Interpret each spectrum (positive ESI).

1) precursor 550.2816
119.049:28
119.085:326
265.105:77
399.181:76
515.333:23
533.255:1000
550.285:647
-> Precursor loses NH3 to 533.255. Small ions: 119.085 C9H11+. Formula candidates: C27H45NNaO7S+ (85% of fragment height). Retention time: 1.4 min.

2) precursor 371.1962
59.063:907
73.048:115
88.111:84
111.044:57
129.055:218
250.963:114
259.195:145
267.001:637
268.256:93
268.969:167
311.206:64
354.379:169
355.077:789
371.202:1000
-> Small ions: 129.055 C6H9O3+, 111.044 C6H7O2+. Retention time: 1.4 min.

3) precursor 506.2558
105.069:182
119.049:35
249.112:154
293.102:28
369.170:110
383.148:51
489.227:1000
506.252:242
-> Best ion formula, uncertain: C30H36NO6+. (p = 0.57). Retention time: 1.4 min.
Fragment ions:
- 105.069 = C8H9+
- 249.112 = C14H17O4+
- 369.170 = C22H25O5+ (loss of C8H11NO)
- 383.148 = C22H23O6+ (loss of C8H13N)
- 489.227 = C30H33O6+ (loss of NH3)
- 506.252 = C30H36NO6+ precursor

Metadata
Organism or sample type: Homo sapiens
Sample metadata: method: reversed-phase LC-MS positive mode QTOF; material: lipid standards; run type: standard
Project: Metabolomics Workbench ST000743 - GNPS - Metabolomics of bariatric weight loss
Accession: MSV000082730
